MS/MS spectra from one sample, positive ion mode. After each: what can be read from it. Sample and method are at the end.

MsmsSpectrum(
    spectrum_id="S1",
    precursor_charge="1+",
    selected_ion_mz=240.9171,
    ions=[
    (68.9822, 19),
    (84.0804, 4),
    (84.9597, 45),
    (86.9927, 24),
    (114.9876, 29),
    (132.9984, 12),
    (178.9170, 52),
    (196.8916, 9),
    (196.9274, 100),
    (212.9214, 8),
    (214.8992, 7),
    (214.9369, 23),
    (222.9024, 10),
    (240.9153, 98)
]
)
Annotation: Likely inorganic or metal-containing ion. Estimated probability 0.80. RT = 0.5 min Collision energy 32.

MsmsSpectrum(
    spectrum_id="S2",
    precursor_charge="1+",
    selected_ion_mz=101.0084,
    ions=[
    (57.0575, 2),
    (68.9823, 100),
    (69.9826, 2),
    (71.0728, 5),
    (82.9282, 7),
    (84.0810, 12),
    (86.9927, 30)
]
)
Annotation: Reads as magnesium adduct ion (MgC2H5O3+). Estimated probability 0.76. RT = 0.5 min Collision energy 32.

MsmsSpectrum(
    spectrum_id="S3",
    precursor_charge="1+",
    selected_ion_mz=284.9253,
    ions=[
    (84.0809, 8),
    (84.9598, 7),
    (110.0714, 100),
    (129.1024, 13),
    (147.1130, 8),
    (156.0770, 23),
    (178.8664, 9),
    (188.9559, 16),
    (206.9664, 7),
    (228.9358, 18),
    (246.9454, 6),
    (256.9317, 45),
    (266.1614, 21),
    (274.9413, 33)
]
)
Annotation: Neutral losses: CO to 256.9317. Small ions: 84.0809 C5H10N+. No confident formula. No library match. RT = 0.5 min Collision energy 32.

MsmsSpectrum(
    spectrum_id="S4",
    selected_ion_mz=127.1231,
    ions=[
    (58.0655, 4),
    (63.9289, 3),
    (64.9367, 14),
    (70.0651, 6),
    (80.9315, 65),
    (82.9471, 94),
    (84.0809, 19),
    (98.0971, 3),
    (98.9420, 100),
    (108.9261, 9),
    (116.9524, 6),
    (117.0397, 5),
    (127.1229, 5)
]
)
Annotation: Composition C7H15N2+; not identified further. This scan alone may not settle the call. Much of the strong signal is not assigned to this ion. The spectrum may be mixed. RT = 0.5 min Collision energy 32.

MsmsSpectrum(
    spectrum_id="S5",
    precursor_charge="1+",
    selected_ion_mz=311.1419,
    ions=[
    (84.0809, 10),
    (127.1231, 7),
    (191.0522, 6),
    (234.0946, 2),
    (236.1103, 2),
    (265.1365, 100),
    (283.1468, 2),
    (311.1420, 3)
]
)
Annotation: Neutral losses: CH2O2 to 265.1365. Formula candidates: C15H23N2O3S+ (94% of fragment height). The first would be C15H22N2O3S as [M+H]+. Assuming C15H23N2O3S+: assigned ions: 265.1365 C14H21N2OS+, 191.0522 C11H11OS+, 127.1231 C7H15N2+, 84.0809 C5H10N+. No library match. RT = 0.5 min Collision energy 32.

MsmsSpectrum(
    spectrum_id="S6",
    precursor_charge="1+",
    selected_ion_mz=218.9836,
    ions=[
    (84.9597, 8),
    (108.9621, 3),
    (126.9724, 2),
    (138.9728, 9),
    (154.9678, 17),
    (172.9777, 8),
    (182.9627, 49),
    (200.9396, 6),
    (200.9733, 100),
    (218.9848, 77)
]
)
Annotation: Likely inorganic or metal-containing ion. Estimated probability 0.80. RT = 0.5 min Collision energy 32.

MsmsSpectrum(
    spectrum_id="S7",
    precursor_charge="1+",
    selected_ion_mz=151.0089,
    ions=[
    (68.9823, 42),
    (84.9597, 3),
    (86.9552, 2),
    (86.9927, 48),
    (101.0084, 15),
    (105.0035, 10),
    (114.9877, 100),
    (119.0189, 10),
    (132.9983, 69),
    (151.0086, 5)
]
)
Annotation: Reads as magnesium adduct ion (MgC2H7O6+). Estimated probability 0.72. RT = 0.5 min Collision energy 32.

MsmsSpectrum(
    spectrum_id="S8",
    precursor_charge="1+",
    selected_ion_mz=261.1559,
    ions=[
    (84.0809, 51, "C5H10N+"),
    (84.9598, 44),
    (129.1024, 96, "C6H13N2O+"),
    (130.0865, 19, "C6H12NO2+"),
    (147.1130, 25, "C6H15N2O2+"),
    (180.9141, 24),
    (198.8890, 16),
    (198.9251, 32),
    (209.0923, 34),
    (216.9003, 15),
    (226.1187, 25, "C10H16N3O3+ (H2O + NH3 lost)"),
    (242.9163, 64),
    (244.1291, 28, "C10H18N3O4+ (NH3 lost)"),
    (261.1557, 100, "C10H21N4O4+ (precursor)")
]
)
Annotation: Tentatively Asparaginyl-Lysine, NCCCCC(NC(=O)C(N)CC(N)=O)C(=O)O or a related isomer (C10H20N4O4, [M+H]+). Estimated probability 0.51. RT = 0.5 min Collision energy 32.
Possible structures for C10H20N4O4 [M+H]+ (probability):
  Asparaginyl-Lysine, NCCCCC(NC(=O)C(N)CC(N)=O)C(=O)O, p=35%
  none of these, p=65%

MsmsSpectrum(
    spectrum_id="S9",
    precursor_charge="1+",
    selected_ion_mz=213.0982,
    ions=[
    (110.0714, 100, "C5H8N3+"),
    (138.0665, 5, "C6H8N3O+ (C2H5NO2 lost)"),
    (156.0771, 6, "C6H10N3O2+ (C2H3NO lost)"),
    (167.0927, 3),
    (195.0878, 9, "C8H11N4O2+ (H2O lost)"),
    (213.0983, 29, "C8H13N4O3+ (precursor)")
]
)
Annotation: Likely Gly-his, NCC(=O)NC(Cc1cnc[nH]1)C(=O)O or a close isomer (C8H12N4O3, [M+H]+). Estimated probability 0.74. RT = 0.5 min Collision energy 32.
Possible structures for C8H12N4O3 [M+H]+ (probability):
  Gly-his, NCC(=O)NC(Cc1cnc[nH]1)C(=O)O, p=74%
  none of these, p=26%

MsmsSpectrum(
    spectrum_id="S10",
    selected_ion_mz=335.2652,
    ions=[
    (84.0809, 65, "C5H10N+"),
    (112.1122, 87, "C7H14N+"),
    (127.1231, 19, "C7H15N2+"),
    (129.1387, 100, "C7H17N2+"),
    (203.2221, 9),
    (218.9475, 12),
    (220.9384, 13),
    (227.2237, 19, "C12H27N4+"),
    (238.9534, 10),
    (239.2229, 10, "C13H27N4+ (C2H8O4 lost)"),
    (261.1806, 18, "C12H25N2O4+ (C3H10N2 lost)"),
    (299.2422, 18),
    (317.2515, 9),
    (335.2655, 54, "C15H35N4O4+ (precursor)")
]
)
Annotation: C15H35N4O4+; most likely C15H34N4O4 as [M+H]+. No structure assigned. Estimated probability 0.86. RT = 0.5 min Collision energy 32.
Possible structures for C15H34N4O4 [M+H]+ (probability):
  NCCCNCCCCNCCCNC1OCC(O)C(O)C1O (in silico), p=6%
  NCCCNCCCCNCCCNC1OC(CO)C(O)C1O (in silico), p=6%
  none of these, p=88%

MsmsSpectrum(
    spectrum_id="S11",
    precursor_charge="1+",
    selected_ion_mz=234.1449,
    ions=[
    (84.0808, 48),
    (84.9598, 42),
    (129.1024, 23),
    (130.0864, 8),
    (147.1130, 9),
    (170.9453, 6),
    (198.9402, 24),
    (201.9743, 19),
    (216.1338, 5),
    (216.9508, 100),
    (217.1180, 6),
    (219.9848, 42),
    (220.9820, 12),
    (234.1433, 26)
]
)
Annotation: C9H20N3O4+; most likely C9H19N3O4 as [M+H]+. No structure assigned. Much of the strong signal is not assigned to this ion. The spectrum may be mixed. RT = 0.5 min Collision energy 32.

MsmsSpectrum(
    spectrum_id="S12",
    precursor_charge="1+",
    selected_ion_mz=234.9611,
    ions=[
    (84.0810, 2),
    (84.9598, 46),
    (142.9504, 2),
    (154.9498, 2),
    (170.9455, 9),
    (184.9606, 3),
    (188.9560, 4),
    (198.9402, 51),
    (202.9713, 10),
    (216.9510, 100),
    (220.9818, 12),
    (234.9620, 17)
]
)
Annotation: Likely inorganic or metal-containing ion. Estimated probability 0.80. RT = 0.5 min Collision energy 32.

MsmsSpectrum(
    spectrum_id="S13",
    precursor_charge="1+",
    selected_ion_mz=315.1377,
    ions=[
    (84.0808, 11, "C5H10N+"),
    (127.1230, 7, "C7H15N2+"),
    (195.0481, 6, "C10H11O2S+"),
    (240.1059, 3),
    (269.1322, 100, "C13H21N2O2S+ (CH2O2 lost)"),
    (287.1431, 3),
    (315.1372, 3, "C14H23N2O4S+ (precursor)")
]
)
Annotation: Best ion formula, uncertain: C14H23N2O4S+. Estimated probability 0.51. RT = 0.5 min Collision energy 32.

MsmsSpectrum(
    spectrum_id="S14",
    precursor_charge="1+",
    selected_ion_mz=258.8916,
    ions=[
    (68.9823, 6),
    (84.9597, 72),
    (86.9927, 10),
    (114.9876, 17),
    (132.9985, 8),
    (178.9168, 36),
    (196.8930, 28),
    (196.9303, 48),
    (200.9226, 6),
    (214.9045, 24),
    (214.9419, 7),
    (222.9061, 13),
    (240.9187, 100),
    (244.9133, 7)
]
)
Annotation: Likely inorganic or metal-containing ion. Estimated probability 0.80. The spectrum may be mixed. RT = 0.5 min Collision energy 32.

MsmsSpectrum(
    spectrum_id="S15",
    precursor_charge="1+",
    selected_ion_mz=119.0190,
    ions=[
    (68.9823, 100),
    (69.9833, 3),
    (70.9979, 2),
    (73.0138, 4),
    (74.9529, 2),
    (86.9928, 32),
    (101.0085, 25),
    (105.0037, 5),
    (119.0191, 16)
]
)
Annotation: Reads as magnesium adduct ion (MgC2H7O4+). Estimated probability 0.95. RT = 0.5 min Collision energy 32.

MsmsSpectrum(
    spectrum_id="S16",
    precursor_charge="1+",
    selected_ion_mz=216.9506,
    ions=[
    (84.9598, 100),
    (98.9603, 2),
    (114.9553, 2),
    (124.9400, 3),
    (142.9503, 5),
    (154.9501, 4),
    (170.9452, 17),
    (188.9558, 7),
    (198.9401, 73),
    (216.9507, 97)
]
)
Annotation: Likely inorganic or metal-containing ion. Estimated probability 0.80. RT = 0.5 min Collision energy 32.

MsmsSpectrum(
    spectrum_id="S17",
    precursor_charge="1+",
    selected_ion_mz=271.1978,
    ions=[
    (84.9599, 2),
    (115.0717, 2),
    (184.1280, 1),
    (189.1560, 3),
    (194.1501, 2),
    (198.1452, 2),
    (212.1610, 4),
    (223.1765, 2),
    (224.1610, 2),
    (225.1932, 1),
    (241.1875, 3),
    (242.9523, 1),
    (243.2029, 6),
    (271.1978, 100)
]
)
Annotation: Neutral losses: CO to 243.2029, CH2O to 241.1875, CH2O2 to 225.1932. No confident formula. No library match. RT = 0.5 min Collision energy 32.

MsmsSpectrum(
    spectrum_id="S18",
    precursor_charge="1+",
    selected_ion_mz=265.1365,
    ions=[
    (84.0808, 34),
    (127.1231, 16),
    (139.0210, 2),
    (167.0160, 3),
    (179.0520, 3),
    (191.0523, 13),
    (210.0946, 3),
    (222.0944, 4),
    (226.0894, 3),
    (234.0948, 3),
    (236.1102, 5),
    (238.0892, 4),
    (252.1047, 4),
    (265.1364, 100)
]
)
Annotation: Formula candidates: C14H21N2OS+ (69% of fragment height). The first would be C14H20N2OS as [M+H]+. Assuming C14H21N2OS+: fragments: 236.1102 C13H18NOS+, 234.0948 C13H16NOS+, 222.0944 C12H16NOS+, 210.0946 C11H16NOS+, 191.0523 C11H11OS+, 179.0520 C10H11OS+, 139.0210 C7H7OS+, 127.1231 C7H15N2+, 84.0808 C5H10N+. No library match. RT = 0.5 min Collision energy 32.

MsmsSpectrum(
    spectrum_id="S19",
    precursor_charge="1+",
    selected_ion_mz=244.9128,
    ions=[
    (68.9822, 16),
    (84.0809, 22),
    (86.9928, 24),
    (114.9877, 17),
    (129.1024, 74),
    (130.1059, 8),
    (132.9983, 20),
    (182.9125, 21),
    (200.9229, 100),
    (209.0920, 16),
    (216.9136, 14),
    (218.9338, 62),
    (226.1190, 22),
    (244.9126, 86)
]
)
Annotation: Neutral losses: CO2 to 200.9229. No confident formula. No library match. RT = 0.5 min Collision energy 32.

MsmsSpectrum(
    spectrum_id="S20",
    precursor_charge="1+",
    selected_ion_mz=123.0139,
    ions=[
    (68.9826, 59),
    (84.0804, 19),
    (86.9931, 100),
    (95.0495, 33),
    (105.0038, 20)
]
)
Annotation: Reads as magnesium adduct ion (MgCH7O5+). Estimated probability 0.66. RT = 0.5 min Collision energy 32.

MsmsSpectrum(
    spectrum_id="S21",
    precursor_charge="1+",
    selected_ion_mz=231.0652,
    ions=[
    (56.9650, 7),
    (84.0809, 5),
    (84.9597, 26),
    (124.0076, 6),
    (142.0178, 5),
    (155.0499, 5, "C11H7O+ (C2H4O3 lost)"),
    (157.0653, 12, "C11H9O+ (C2H2O3 lost)"),
    (185.0598, 47, "C12H9O2+ (CH2O2 lost)"),
    (198.9397, 11),
    (203.0702, 100, "C12H11O3+ (CO lost)"),
    (214.0384, 8),
    (216.9507, 27),
    (221.0802, 15),
    (231.0670, 9, "C13H11O4+ (precursor)")
]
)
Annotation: Best ion formula, uncertain: C13H11O4+. This spectrum alone may not be enough to confirm it. Estimated probability 0.71. The spectrum may be mixed. RT = 0.5 min Collision energy 32.

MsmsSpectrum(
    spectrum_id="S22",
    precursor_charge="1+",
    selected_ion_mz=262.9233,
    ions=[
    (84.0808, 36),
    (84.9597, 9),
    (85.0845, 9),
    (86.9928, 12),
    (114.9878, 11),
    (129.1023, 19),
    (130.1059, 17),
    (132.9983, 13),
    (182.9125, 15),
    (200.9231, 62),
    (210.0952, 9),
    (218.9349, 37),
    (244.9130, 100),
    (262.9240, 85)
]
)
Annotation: Neutral losses: H2O to 244.9130. No confident formula. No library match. RT = 0.5 min Collision energy 32.

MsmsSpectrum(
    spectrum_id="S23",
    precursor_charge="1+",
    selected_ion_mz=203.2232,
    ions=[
    (58.0653, 3),
    (72.0805, 2),
    (84.0806, 8, "C5H10N+"),
    (112.1122, 77),
    (129.1388, 100, "C7H17N2+ (C3H10N2 lost)"),
    (203.2231, 17, "C10H27N4+ (precursor)")
]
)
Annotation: C10H27N4+; most likely C10H26N4 as [M+H]+. No structure assigned. Estimated probability 1.00. RT = 0.5 min Collision energy 32.
Possible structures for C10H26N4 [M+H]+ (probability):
  Spermine, NCCCNCCCCNCCCN, p=30%
  none of these, p=70%

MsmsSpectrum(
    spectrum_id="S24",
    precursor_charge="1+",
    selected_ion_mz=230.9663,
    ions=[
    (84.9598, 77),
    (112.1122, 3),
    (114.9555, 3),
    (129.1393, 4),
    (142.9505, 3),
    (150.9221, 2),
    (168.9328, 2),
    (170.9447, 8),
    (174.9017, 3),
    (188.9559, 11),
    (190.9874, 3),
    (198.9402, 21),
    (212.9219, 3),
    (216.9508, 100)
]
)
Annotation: Likely inorganic or metal-containing ion. Estimated probability 0.80. RT = 0.5 min Collision energy 32.

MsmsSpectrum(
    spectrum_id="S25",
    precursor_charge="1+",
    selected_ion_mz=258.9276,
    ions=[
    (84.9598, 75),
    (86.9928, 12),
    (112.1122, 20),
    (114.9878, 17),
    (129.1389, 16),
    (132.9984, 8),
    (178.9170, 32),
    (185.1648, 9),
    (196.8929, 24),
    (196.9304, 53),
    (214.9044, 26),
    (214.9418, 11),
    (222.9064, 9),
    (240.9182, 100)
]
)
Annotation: Likely inorganic or metal-containing ion. Estimated probability 0.80. The spectrum may be mixed. RT = 0.5 min Collision energy 32.

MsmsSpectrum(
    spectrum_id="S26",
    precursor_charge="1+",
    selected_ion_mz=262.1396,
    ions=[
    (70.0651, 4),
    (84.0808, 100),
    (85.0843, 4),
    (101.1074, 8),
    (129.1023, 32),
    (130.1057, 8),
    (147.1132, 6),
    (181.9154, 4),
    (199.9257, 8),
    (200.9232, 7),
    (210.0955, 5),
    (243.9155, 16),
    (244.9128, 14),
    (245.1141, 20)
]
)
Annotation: Neutral losses: NH3 to 245.1141. Formula candidates: C10H20N3O5+ (48% of fragment height). The first would be C10H19N3O5 as [M+H]+. Assuming C10H20N3O5+: peaks explained: 245.1141 C10H17N2O5+, 147.1132 C6H15N2O2+, 129.1023 C6H13N2O+, 101.1074 C5H13N2+, 84.0808 C5H10N+, 70.0651 C4H8N+. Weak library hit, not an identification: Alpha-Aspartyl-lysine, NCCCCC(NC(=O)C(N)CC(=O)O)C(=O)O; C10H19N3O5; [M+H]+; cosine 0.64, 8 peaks. RT = 0.5 min Collision energy 32.

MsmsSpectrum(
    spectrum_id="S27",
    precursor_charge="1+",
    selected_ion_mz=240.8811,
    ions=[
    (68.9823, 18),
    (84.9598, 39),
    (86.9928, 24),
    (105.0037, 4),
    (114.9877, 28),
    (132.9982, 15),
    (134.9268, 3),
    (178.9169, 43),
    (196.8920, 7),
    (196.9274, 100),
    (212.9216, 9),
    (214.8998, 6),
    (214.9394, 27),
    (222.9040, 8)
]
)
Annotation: Likely inorganic or metal-containing ion. Estimated probability 0.80. The spectrum may be mixed. RT = 0.5 min Collision energy 32.

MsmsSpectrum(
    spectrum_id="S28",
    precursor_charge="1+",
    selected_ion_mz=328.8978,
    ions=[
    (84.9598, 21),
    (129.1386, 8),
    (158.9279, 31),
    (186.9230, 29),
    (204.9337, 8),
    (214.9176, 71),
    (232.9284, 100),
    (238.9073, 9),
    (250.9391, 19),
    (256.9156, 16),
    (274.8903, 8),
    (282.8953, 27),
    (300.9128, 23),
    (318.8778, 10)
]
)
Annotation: Likely inorganic or metal-containing ion. Estimated probability 0.80. RT = 0.5 min Collision energy 32.

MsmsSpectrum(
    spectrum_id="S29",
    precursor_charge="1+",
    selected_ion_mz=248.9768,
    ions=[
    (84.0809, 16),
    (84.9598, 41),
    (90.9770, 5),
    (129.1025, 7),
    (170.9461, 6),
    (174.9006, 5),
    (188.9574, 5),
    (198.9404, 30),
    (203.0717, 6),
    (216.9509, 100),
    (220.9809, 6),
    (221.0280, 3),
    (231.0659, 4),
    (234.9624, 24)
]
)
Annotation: Neutral losses: CH4O to 216.9509. No confident formula. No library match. RT = 0.5 min Collision energy 32.

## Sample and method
MS platform: Thermo Q Exactive HF-X Orbitrap
Preparation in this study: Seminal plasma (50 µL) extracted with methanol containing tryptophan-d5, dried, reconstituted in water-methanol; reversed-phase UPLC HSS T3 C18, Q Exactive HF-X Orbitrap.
Run type: pooled QC
This injection: chromatography: Reversed phase; Acquity UPLC HSS T3 C18 (100 x 2.1mm, 1.8um); material: Seminal plasma
Dataset: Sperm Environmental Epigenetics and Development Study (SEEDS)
